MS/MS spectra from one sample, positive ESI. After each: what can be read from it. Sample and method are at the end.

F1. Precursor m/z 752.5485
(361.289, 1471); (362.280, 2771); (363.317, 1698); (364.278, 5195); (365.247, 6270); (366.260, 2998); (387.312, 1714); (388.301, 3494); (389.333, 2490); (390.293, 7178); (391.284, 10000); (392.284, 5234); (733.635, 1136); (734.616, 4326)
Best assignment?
Tentative composition C43H77NO7P+. Class: Glycerophospholipids. The selected precursor is its M+2 isotope peak. It comes off at 55.6 min.

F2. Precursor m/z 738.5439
(361.330, 2805) = C21H45O4+; (378.316, 10000) = C27H40N+; (720.654, 1299)
Annotation?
The ion is C42H77NO7P+. Class: Glycerophospholipids. This scan alone may not settle the call. It comes off at 56.9 min.

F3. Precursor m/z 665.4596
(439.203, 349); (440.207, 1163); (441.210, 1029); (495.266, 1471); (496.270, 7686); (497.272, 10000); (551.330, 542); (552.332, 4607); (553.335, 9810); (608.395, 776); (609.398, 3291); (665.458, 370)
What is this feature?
Tentative composition C42H64O4P+. The selected precursor is its M+2 isotope peak. It comes off at 58.4 min.

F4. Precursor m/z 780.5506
(95.085, 359); (125.000, 375); (146.982, 3008) = C2H5NaO4P+; (184.073, 10000); (353.305, 687) = C22H41O3+; (575.503, 1340) = C37H67O4+; (597.485, 2020); (639.534, 1190)
Which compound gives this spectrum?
Tentative composition C42H80NNaO8P+. Class: Glycerophospholipids. It comes off at 55.6 min.

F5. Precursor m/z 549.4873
(95.085, 5771) = C7H11+; (97.101, 2322) = C7H13+; (109.101, 3914) = C8H13+; (121.101, 2546) = C9H13+; (123.117, 2544) = C9H15+; (135.117, 2664) = C10H15+; (137.132, 1375) = C10H17+; (149.132, 1198) = C11H17+; (237.221, 1477) = C16H29O+; (252.269, 1210); (264.268, 9224); (265.272, 6636); (282.279, 1831); (549.487, 10000) = C35H65O4+ precursor
Identity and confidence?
Tentative composition C35H65O4+. This spectrum alone may not be enough to confirm it. It comes off at 58.2 min.

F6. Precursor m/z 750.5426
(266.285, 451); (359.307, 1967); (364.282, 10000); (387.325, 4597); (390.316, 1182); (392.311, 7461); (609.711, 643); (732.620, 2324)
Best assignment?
Tentative composition C43H77NO7P+. This scan alone may not settle the call. It comes off at 56.7 min.

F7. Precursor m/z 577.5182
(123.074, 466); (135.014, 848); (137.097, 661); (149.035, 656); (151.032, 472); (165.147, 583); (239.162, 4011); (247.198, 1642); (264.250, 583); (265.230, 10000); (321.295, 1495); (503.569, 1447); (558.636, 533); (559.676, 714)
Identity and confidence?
The ion is C37H69O4+. This scan alone may not settle the call. Some main peaks are unassigned, so the spectrum may be mixed. It comes off at 56.0 min.

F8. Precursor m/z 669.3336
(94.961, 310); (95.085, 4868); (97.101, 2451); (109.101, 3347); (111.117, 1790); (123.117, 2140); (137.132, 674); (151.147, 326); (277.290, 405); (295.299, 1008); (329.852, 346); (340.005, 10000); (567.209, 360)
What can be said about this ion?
Fragments with one fitting formula: 137.132 C10H17+, 123.117 C9H15+, 111.117 C8H15+, 109.101 C8H13+, 97.101 C7H13+, 95.085 C7H11+. It comes off at 56.0 min.

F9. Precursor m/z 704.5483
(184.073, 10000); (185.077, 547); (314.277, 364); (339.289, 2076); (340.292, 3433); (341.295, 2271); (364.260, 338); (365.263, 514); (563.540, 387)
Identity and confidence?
Tentatively the lipid PE O-34:2 (C39H76NO7P, [M+H]+). The selected precursor is its M+2 isotope peak. It comes off at 58.1 min.

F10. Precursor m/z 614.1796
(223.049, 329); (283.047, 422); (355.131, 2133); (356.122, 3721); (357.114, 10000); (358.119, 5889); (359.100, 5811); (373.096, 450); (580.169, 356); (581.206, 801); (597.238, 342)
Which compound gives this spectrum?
Candidate ion formulas, none certain: C29H32N3O10S+, score 0.12. It comes off at 58.3 min.

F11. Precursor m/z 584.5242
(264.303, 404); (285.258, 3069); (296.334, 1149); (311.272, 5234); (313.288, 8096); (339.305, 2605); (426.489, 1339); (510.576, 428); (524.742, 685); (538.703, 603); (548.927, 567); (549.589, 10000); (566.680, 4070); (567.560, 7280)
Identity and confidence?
Tentative composition C35H70NO5+. Some main peaks are unassigned, so the spectrum may be mixed. It comes off at 58.2 min.

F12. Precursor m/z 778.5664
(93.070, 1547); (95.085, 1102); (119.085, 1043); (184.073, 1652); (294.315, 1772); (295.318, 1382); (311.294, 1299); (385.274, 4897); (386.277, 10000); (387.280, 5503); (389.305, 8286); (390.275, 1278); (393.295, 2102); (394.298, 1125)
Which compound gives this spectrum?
Fragments with one fitting formula: 119.085 C9H11+, 95.085 C7H11+, 93.070 C7H9+. It comes off at 57.7 min.

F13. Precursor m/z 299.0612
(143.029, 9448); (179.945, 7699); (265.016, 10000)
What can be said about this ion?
Tentative composition C12H16N2O3PS+. It comes off at 55.1 min.

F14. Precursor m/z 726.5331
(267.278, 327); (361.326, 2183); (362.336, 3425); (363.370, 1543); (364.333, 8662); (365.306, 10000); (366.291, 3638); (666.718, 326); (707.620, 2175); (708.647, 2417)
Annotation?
Tentative composition C41H75NO7P+. The selected precursor is its M+2 isotope peak. It comes off at 55.2 min.

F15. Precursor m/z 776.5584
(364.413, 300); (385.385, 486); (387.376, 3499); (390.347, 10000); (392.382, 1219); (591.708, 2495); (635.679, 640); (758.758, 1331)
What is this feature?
The ion is C45H79NO7P+. This scan alone may not settle the call. It comes off at 57.2 min.

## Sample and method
Species: Homo sapiens
Acquired on: LTQ Orbitrap Velos
Study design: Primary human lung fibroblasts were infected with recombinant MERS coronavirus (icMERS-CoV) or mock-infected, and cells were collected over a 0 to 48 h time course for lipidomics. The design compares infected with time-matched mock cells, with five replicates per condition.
Material: primary lung fibroblasts
Treatment: mock infection (no virus)
Time: 12 h
Method: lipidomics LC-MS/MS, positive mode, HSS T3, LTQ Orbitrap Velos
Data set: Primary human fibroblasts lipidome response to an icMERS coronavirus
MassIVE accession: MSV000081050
